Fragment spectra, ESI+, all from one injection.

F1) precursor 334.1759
(84.081, 47) [C5H10N+]  (86.096, 69) [C5H12N+]  (110.071, 53) [C5H8N3+]  (120.081, 237) [C8H10N+]  (129.102, 87) [C6H13N2O+]  (136.078, 41)  (141.102, 232) [C7H13N2O+]  (142.104, 35)  (146.061, 41) [C9H8NO+]  (166.086, 77) [C9H12NO2+]  (169.097, 57) [C8H13N2O2+]  (175.087, 37)  (188.068, 54) [C6H10N3O4+]  (201.126, 50) [C14H17O+]  (217.132, 43)  (219.132, 59) [C9H19N2O4+]  (263.139, 999) [C14H19N2O3+ loss of C3H5NO]  (264.141, 153)
Interpretation: [M+H]+ of C17H23N3O4; a weak lead is Ala-Pro-Phe, CC(N)C(=O)N1CCCC1C(=O)NC(Cc1ccccc1)C(=O)O or something close to it. Confidence 0.65. It comes off at 2.9 min.
Chance of each structure for C17H23N3O4 [M+H]+: Ala-Pro-Phe, CC(N)C(=O)N1CCCC1C(=O)NC(Cc1ccccc1)C(=O)O: 65% | other: 35%

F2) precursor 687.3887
(116.072, 221) [C5H10NO2+]  (183.152, 756)  (211.147, 903) [C16H19+]  (212.150, 159)  (221.106, 430) [C15H13N2+]  (229.157, 459)  (249.101, 999)  (250.104, 133)  (251.152, 131)  (326.211, 638)  (360.196, 154)  (362.185, 827)  (363.188, 191)  (459.238, 270)  (544.330, 164)  (572.324, 539)  (573.327, 154)  (687.389, 263) [C33H51N8O8+ (precursor)]
Interpretation: Ion C33H51N8O8+, likely [M+H]+ of C33H50N8O8; structure open. A better scan would help confirm this. Confidence 0.78. It comes off at 3.8 min.

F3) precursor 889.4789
(155.081, 44) [C7H11N2O2+]  (217.133, 95) [C13H17N2O+]  (229.154, 325)  (230.158, 31)  (235.143, 34)  (245.128, 101)  (263.138, 90)  (286.175, 108)  (337.222, 31)  (360.190, 80)  (383.228, 999)  (384.230, 173)  (399.201, 52)  (530.294, 36)  (627.348, 295)  (628.351, 109)  (790.408, 32)  (889.478, 233) [C46H65N8O10+ (precursor)]
Interpretation: [M+H]+ of C46H64N8O10; a weak lead is CCC(C)C(NC(=O)C1CCCN1C(=O)CNC(=O)C1CCCN1C(=O)C(Cc1ccccc1)NC(=O)C1CCCN1C(=O)C(Cc1ccc(O)cc1)NC(=O)C(N)C(C)C)C(=O)O or something close to it. Likely class: Carboxylic acids and derivatives. Confidence 0.51. It comes off at 4.1 min.
Chance of each structure for C46H64N8O10 [M+H]+: CCC(C)C(NC(=O)C1CCCN1C(=O)CNC(=O)C1CCCN1C(=O)C(Cc1ccccc1)NC(=O)C1CCCN1C(=O)C(Cc1ccc(O)cc1)NC(=O)C(N)C(C)C)C(=O)O: 38% | other: 62%

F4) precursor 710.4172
(155.084, 275) [C12H11+]  (169.135, 189) [C9H17N2O+]  (197.131, 242) [C15H17+]  (199.110, 229)  (209.094, 252)  (215.142, 999) [C15H19O+]  (227.106, 219)  (272.163, 470)  (280.169, 444)  (308.164, 285)  (326.175, 287)  (385.248, 271)  (393.253, 286)  (421.248, 232)  (439.259, 262)  (478.271, 249)  (496.282, 232)  (710.418, 581)
Interpretation: Best ion formula, uncertain: C33H56N7O10+. A better scan would help confirm this. Confidence 0.62. It comes off at 3.5 min.
Chance of each structure for C33H55N7O10 [M+H]+: CC(C)CC(NC(=O)C(NC(=O)C1CCCN1C(=O)C(N)CCC(=O)O)C(C)C)C(=O)NCC(=O)N1CCCC1C(=O)NC(C(=O)O)C(C)C: 22% | other: 78%

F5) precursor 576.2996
(110.071, 267) [C5H8N3+]  (120.081, 374) [C8H10N+]  (155.093, 161) [C6H11N4O+]  (195.113, 144)  (217.082, 141)  (217.124, 622) [C14H17O2+]  (226.119, 403)  (234.109, 135)  (235.119, 409)  (245.128, 412)  (259.134, 131) [C16H19O3+]  (266.125, 393)  (314.171, 999)  (315.171, 173)  (331.161, 613)  (363.177, 392)  (428.214, 976)  (429.216, 215)
Interpretation: Ion C26H43N5NaO8+, likely [M+Na]+ of C26H43N5O8; structure open. This ion alone may not settle the call. Confidence 0.77. It comes off at 3.0 min.

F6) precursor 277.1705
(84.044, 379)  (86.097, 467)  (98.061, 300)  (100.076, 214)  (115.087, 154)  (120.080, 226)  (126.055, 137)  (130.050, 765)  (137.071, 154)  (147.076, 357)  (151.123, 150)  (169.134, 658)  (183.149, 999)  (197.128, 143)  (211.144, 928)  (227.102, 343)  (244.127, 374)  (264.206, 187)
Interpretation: Low-mass fragments fit 115.087 C5H11N2O+, 86.097 C5H12N+. Often a marker: 86.097 (leucine or isoleucine immonium); isomers are possible. It comes off at 3.1 min.

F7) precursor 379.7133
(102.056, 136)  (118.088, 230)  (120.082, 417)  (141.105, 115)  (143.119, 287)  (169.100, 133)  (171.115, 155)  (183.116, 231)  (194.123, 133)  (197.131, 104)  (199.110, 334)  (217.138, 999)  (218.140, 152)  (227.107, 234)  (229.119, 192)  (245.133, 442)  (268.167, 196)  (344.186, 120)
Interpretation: Low-mass fragments fit 102.056 C4H8NO2+. It comes off at 3.8 min.

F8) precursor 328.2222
(84.082, 98) [C5H10N+]  (86.097, 598) [C5H12N+]  (110.071, 179) [C5H8N3+]  (116.071, 999) [C5H10NO2+]  (120.080, 96) [C8H10N+]  (129.102, 157) [C6H13N2O+]  (136.075, 101) [C8H10NO+]  (141.102, 209) [C7H13N2O+]  (181.099, 118)  (183.150, 100) [C10H19N2O+]  (185.165, 649) [C10H21N2O+]  (186.167, 91)  (211.108, 91) [C10H15N2O3+]  (213.160, 114) [C11H21N2O2+]  (215.137, 85) [C10H19N2O3+]  (229.154, 498) [C11H21N2O3+ loss of C5H9NO]  (230.154, 92)  (259.076, 112)
Interpretation: Best ion formula, uncertain: C16H30N3O4+. Confidence 0.59. It comes off at 2.6 min.
Chance of each structure for C16H29N3O4 [M+H]+: Val-Ile-Pro, CCC(C)C(NC(=O)C(N)C(C)C)C(=O)N1CCCC1C(=O)O: 14% | Leu-Val-Pro, CC(C)CC(N)C(=O)NC(C(=O)N1CCCC1C(=O)O)C(C)C: 12% | Ile-Val-Pro, CCC(C)C(N)C(=O)NC(C(=O)N1CCCC1C(=O)O)C(C)C: 10% | Val-Leu-Pro, CC(C)CC(NC(=O)C(N)C(C)C)C(=O)N1CCCC1C(=O)O: 9% | other: 55%

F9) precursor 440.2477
(110.071, 593) [C5H8N3+]  (120.080, 605) [C8H10N+]  (127.085, 362)  (129.103, 999) [C6H13N2O+]  (130.049, 350) [C5H8NO3+]  (147.112, 523) [C6H15N2O2+]  (155.082, 355) [C7H11N2O2+]  (167.082, 443) [C8H11N2O2+]  (183.150, 309) [C10H19N2O+]  (186.122, 506) [C8H16N3O2+]  (211.143, 426)  (213.121, 306)  (217.131, 384)  (226.154, 731) [C11H20N3O2+]  (229.152, 433)  (233.095, 349) [C17H13O+]  (244.129, 625) [C10H18N3O4+]  (244.163, 811)
Interpretation: Ion C20H34N5O6+, likely [M+H]+ of C20H33N5O6; structure open. A better scan would help confirm this. Confidence 0.77. It comes off at 3.2 min.
Chance of each structure for C20H33N5O6 [M+H]+: CCC(C)C(NC(=O)C1CCCN1C(=O)C1CCCN1C(=O)C(N)CC(N)=O)C(=O)O (in silico): 6% | CC(C)CC(NC(=O)C1CCCN1C(=O)C1CCCN1C(=O)C(N)CC(N)=O)C(=O)O (in silico): 4% | other: 90%

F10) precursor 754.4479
(169.133, 146) [C9H17N2O+]  (197.128, 248) [C10H17N2O2+]  (198.131, 34)  (217.132, 29)  (229.154, 68) [C11H21N2O3+]  (263.139, 247) [C14H19N2O3+]  (264.142, 40)  (296.196, 323)  (297.198, 53)  (360.191, 999)  (361.193, 214)  (362.197, 27)  (367.270, 47)  (393.250, 29)  (395.264, 110)  (459.258, 30)  (492.316, 44)  (754.448, 159) [C39H60N7O8+ (precursor)]
Interpretation: Ion C39H60N7O8+, likely [M+H]+ of C39H59N7O8; structure open. Confidence 0.89. It comes off at 4.1 min.
Chance of each structure for C39H59N7O8 [M+H]+: CC(C)C(N)C(=O)N1CCCC1C(=O)NC(C(=O)NC(C(=O)N1CCCC1C(=O)N1CCCC1C(=O)NC(Cc1ccccc1)C(=O)O)C(C)C)C(C)C (in silico): 12% | other: 88%

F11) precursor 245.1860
(84.045, 989) [C4H6NO+]  (84.082, 291) [C5H10N+]  (86.097, 931) [C5H12N+]  (93.071, 243) [C7H9+]  (102.048, 193)  (103.054, 507) [C8H7+]  (110.071, 270)  (112.087, 330)  (115.056, 253) [C9H7+]  (120.081, 970) [C8H10N+]  (129.063, 210)  (129.102, 313) [C6H13N2O+]  (130.053, 261)  (140.002, 999)  (158.012, 446)  (176.023, 189)  (223.040, 292)  (228.101, 260)
Interpretation: Ion C12H25N2O3+, likely [M+H]+ of C12H24N2O3; structure open. A better scan would help confirm this. Confidence 0.80. It comes off at 2.8 min.
Chance of each structure for C12H24N2O3 [M+H]+: Leucylleucine, CC(C)CC(N)C(=O)NC(CC(C)C)C(=O)O: 15% | H-Leu-Ile-OH, CCC(C)C(NC(=O)C(N)CC(C)C)C(=O)O: 3% | other: 82%

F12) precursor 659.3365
(169.097, 23)  (171.112, 37)  (217.133, 224) [C13H17N2O+]  (218.136, 30)  (245.113, 999)  (246.116, 110)  (268.164, 78)  (316.165, 24)  (387.236, 28)  (392.180, 51)  (415.231, 30)  (489.232, 154)  (490.234, 38)  (560.268, 20)  (657.318, 50)  (659.334, 21) [C32H47N6O9+ (precursor)]
Interpretation: Likely CC(NC(=O)C(N)C(C)C)C(=O)N1CCCC1C(=O)NC(Cc1ccccc1)C(=O)N1CCCC1C(=O)NC(CCC(=O)O)C(=O)O or a close isomer (C32H46N6O9, [M+H]+). Confidence 0.80. It comes off at 3.4 min.
Chance of each structure for C32H46N6O9 [M+H]+: CC(NC(=O)C(N)C(C)C)C(=O)N1CCCC1C(=O)NC(Cc1ccccc1)C(=O)N1CCCC1C(=O)NC(CCC(=O)O)C(=O)O: 80% | other: 20%

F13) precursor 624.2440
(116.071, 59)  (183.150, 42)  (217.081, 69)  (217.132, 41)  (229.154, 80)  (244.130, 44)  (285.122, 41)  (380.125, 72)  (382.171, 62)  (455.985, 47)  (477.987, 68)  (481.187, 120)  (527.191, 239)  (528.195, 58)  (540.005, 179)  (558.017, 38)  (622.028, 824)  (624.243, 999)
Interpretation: Ion C29H39N5NaO7S+, likely [M+Na]+ of C29H39N5O7S; structure open. It comes off at 4.1 min.

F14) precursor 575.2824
(120.081, 370) [C8H10N+]  (126.055, 89) [C6H8NO2+]  (195.113, 88) [C10H15N2O2+]  (198.124, 116) [C9H16N3O2+]  (216.099, 131) [C8H14N3O4+]  (217.082, 127)  (217.134, 827) [C13H17N2O+]  (218.137, 132)  (226.119, 360) [C10H16N3O3+]  (234.109, 145) [C8H16N3O5+]  (245.128, 475) [C14H17N2O2+]  (314.135, 108) [C13H20N3O6+]  (323.171, 98)  (331.161, 619)  (332.163, 108)  (428.214, 999)  (429.216, 229)  (575.281, 312) [C27H39N6O8+ (precursor)]
Interpretation: Likely NC(=O)CCC(NC(=O)C1CCCN1C(=O)C1CCCN1C(=O)C(N)Cc1ccccc1)C(=O)NC(CO)C(=O)O or a close isomer (C27H38N6O8, [M+H]+). Likely class: Polypeptides. Confidence 0.76. It comes off at 2.7 min.
Chance of each structure for C27H38N6O8 [M+H]+: NC(=O)CCC(NC(=O)C1CCCN1C(=O)C1CCCN1C(=O)C(N)Cc1ccccc1)C(=O)NC(CO)C(=O)O: 76% | other: 24%

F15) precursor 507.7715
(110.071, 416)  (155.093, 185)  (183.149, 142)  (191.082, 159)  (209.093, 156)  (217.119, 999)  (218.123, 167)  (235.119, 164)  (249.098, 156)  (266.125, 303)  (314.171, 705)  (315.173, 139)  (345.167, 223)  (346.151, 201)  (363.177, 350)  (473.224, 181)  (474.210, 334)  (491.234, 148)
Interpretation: Unassigned. It comes off at 2.9 min.

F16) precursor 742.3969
(155.082, 123) [C7H11N2O2+]  (169.134, 103) [C9H17N2O+]  (197.128, 130) [C10H17N2O2+]  (247.128, 78)  (284.124, 653)  (285.127, 89)  (355.198, 113)  (369.213, 188)  (383.192, 493)  (384.194, 82)  (397.207, 424)  (398.210, 84)  (468.280, 230)  (496.275, 471)  (497.278, 130)  (595.343, 126)  (643.328, 177) [C28H47N6O11+ loss of C5H9NO]  (742.397, 999) [C33H56N7O12+ (precursor)]
Interpretation: [M+H]+ of C33H55N7O12; a weak lead is CCC(C)C(NC(=O)C(CCC(=O)O)NC(=O)CNC(=O)C1CCCN1C(=O)C(N)C(C)C)C(=O)NC(C(=O)NC(CCC(=O)O)C(=O)O)C(C)C or something close to it. Confidence 0.62. It comes off at 3.1 min.
Chance of each structure for C33H55N7O12 [M+H]+: CCC(C)C(NC(=O)C(CCC(=O)O)NC(=O)CNC(=O)C1CCCN1C(=O)C(N)C(C)C)C(=O)NC(C(=O)NC(CCC(=O)O)C(=O)O)C(C)C: 62% | CC(C)CC(NC(=O)C(CCC(=O)O)NC(=O)CNC(=O)C1CCCN1C(=O)C(N)C(C)C)C(=O)NC(C(=O)NC(CCC(=O)O)C(=O)O)C(C)C (in silico): 3% | other: 35%

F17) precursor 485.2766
(105.070, 54) [C8H9+]  (120.080, 59) [C8H10N+]  (132.081, 879) [C9H10N+]  (133.085, 97)  (136.075, 57) [C8H10NO+]  (167.155, 34)  (183.150, 62) [C10H19N2O+]  (201.139, 999) [C13H17N2+]  (202.142, 162)  (215.140, 35)  (229.134, 466) [C14H17N2O+]  (230.137, 90)  (241.155, 306) [C12H21N2O3+]  (242.157, 81)  (245.129, 60) [C14H17N2O2+]  (257.129, 363) [C15H17N2O2+]  (258.131, 125)  (388.224, 47) [C21H30N3O4+ loss of C5H7NO]
Interpretation: Ion C26H37N4O5+, likely [M+H]+ of C26H36N4O5; structure open. Confidence 0.83. It comes off at 4.0 min.

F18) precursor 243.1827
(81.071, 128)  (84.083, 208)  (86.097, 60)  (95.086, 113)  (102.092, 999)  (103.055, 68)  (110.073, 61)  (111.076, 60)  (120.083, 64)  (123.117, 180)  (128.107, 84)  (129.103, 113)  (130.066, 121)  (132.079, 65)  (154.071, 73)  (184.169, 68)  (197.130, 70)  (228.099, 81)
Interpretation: Low-mass fragments fit 95.086 C7H11+, 86.097 C5H12N+, 84.083 C5H10N+, 81.071 C6H9+. Often a marker: 84.083 (lysine or pipecolate immonium); isomers are possible. Ranked ion formulas (unconfirmed): C11H23N4O2+ 0.10. It comes off at 2.6 min.

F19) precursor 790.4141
(120.081, 92) [C8H10N+]  (136.076, 86) [C8H10NO+]  (155.082, 139) [C7H11N2O2+]  (217.133, 79) [C13H17N2O+]  (229.155, 691) [C11H21N2O3+]  (230.159, 63)  (233.128, 164) [C13H17N2O2+]  (245.128, 80) [C14H17N2O2+]  (261.124, 247) [C14H17N2O3+]  (286.176, 264)  (383.230, 974)  (384.232, 202)  (408.192, 83)  (505.245, 56)  (530.297, 162)  (531.299, 55)  (562.265, 55)  (790.415, 999) [C41H56N7O9+ (precursor)]
Interpretation: Likely CCC(C)C(NC(=O)C1CCCN1C(=O)CNC(=O)C1CCCN1C(=O)C(Cc1ccccc1)NC(=O)C1CCCN1C(=O)C(N)Cc1ccc(O)cc1)C(=O)O or a close isomer (C41H55N7O9, [M+H]+). Confidence 0.73. It comes off at 4.0 min.
Chance of each structure for C41H55N7O9 [M+H]+: CCC(C)C(NC(=O)C1CCCN1C(=O)CNC(=O)C1CCCN1C(=O)C(Cc1ccccc1)NC(=O)C1CCCN1C(=O)C(N)Cc1ccc(O)cc1)C(=O)O: 73% | other: 27%

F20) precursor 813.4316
(183.148, 310) [C10H19N2O+]  (187.070, 107)  (211.143, 367)  (217.117, 626)  (286.137, 120)  (294.179, 161)  (312.190, 889)  (313.194, 153)  (318.164, 444)  (383.189, 125)  (496.274, 103)  (498.253, 120)  (528.299, 999)  (529.303, 262)  (579.309, 78)  (597.321, 520)  (598.323, 185)  (813.431, 233) [C36H61N8O13+ (precursor)]
Interpretation: Ion C36H61N8O13+, likely [M+H]+ of C36H60N8O13; structure open. Confidence 0.81. It comes off at 3.2 min.

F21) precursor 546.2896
(116.070, 132) [C5H10NO2+]  (136.075, 334) [C8H10NO+]  (143.117, 126) [C7H15N2O+]  (171.112, 74) [C8H15N2O2+]  (183.149, 658) [C10H19N2O+]  (189.123, 113) [C8H17N2O3+]  (200.139, 113) [C9H18N3O2+]  (203.102, 70) [C8H15N2O4+]  (211.144, 367) [C11H19N2O2+]  (229.155, 97) [C11H21N2O3+]  (233.128, 999) [C13H17N2O2+]  (234.131, 146)  (235.142, 151)  (261.122, 453)  (263.138, 75)  (279.133, 160)  (286.175, 668)  (376.185, 168)
Interpretation: Ion C27H40N5O7+, likely [M+H]+ of C27H39N5O7; structure open. Likely class: Polypeptides. Confidence 0.86. It comes off at 3.2 min.

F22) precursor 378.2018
(84.080, 33)  (110.070, 38)  (116.071, 42) [C5H10NO2+]  (120.080, 31)  (129.102, 64) [C6H13N2O+]  (136.075, 125) [C8H10NO+]  (141.100, 31)  (155.082, 22)  (165.055, 47) [C9H9O3+]  (169.135, 72) [C9H17N2O+]  (182.081, 67) [C9H12NO3+]  (184.042, 44)  (188.071, 40)  (197.129, 46) [C10H17N2O2+]  (233.128, 71) [C13H17N2O2+]  (279.134, 999) [C14H19N2O4+ loss of C5H9NO]  (280.137, 166)  (378.206, 23) [C19H28N3O5+ (precursor)]
Interpretation: [M+H]+ of C19H27N3O5; a weak lead is Val-Pro-Tyr, CC(C)C(N)C(=O)N1CCCC1C(=O)NC(Cc1ccc(O)cc1)C(=O)O or something close to it. Likely class: Carboxylic acids and derivatives. Confidence 0.53. It comes off at 2.7 min.
Chance of each structure for C19H27N3O5 [M+H]+: Val-Pro-Tyr, CC(C)C(N)C(=O)N1CCCC1C(=O)NC(Cc1ccc(O)cc1)C(=O)O: 53% | other: 47%

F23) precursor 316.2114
(84.082, 185) [C5H10N+]  (102.056, 115) [C4H8NO2+]  (102.092, 999) [C5H12NO+]  (110.071, 230)  (115.038, 127) [C5H7O3+]  (116.071, 146) [C5H10NO2+]  (123.117, 294) [C9H15+]  (128.107, 126) [C7H14NO+]  (129.103, 178)  (130.062, 94)  (130.086, 117) [C6H12NO2+]  (136.075, 103) [C8H10NO+]  (142.086, 160) [C7H12NO2+]  (148.059, 92) [C5H10NO4+]  (173.128, 250)  (227.118, 97)  (300.169, 167)  (316.210, 179) [C16H30NO5+ (precursor)]
Interpretation: Ion C16H30NO5+, likely [M+H]+ of C16H29NO5; structure open. A better scan would help confirm this. Confidence 0.82. It comes off at 2.8 min.
Chance of each structure for C16H29NO5 [M+H]+: COC(=O)CCC(=O)OCCN1C(C)(C)CC(O)CC1(C)C: 9% | CC1(C)CC(OC(=O)CCCC(=O)O)CC(C)(C)N1CCO (in silico): 3% | other: 88%

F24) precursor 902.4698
(120.082, 55) [C8H10N+]  (184.109, 69) [C8H14N3O2+]  (212.106, 457)  (213.108, 40)  (229.157, 887)  (230.160, 120)  (332.128, 55)  (343.200, 46)  (350.138, 249)  (351.140, 49)  (435.227, 112)  (440.254, 999)  (441.257, 207)  (447.191, 48)  (463.223, 95)  (674.320, 98)  (675.320, 42)  (902.469, 287) [C42H64N9O13+ (precursor)]
Interpretation: Best ion formula, uncertain: C42H64N9O13+. Confidence 0.63. It comes off at 3.7 min.

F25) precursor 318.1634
(84.081, 239) [C5H10N+]  (120.080, 483) [C8H10N+]  (125.072, 302) [C6H9N2O+]  (129.101, 235) [C6H13N2O+]  (130.064, 262) [C9H8N+]  (132.081, 172) [C9H10N+]  (142.086, 200) [C7H12NO2+]  (146.060, 203) [C9H8NO+]  (147.113, 182) [C6H15N2O2+]  (153.102, 249) [C8H13N2O+]  (181.098, 270) [C9H13N2O2+]  (188.070, 268) [C11H10NO2+]  (203.118, 204) [C12H15N2O+]  (227.119, 557)  (244.165, 494) [C11H22N3O3+ loss of C2H2O3]  (255.112, 267)  (300.170, 999)  (301.171, 326)
Interpretation: Best ion formula, uncertain: C13H24N3O6+. A better scan would help confirm this. Confidence 0.66. It comes off at 2.6 min.

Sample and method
Source given for the study: environmental samples
MS platform: maXis
Preparation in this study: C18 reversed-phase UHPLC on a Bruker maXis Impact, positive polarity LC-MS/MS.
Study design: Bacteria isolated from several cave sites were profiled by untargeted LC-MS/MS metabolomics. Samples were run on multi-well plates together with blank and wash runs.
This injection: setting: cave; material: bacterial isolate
Project: Cave Bacteria Metabolic Profiling
Accession: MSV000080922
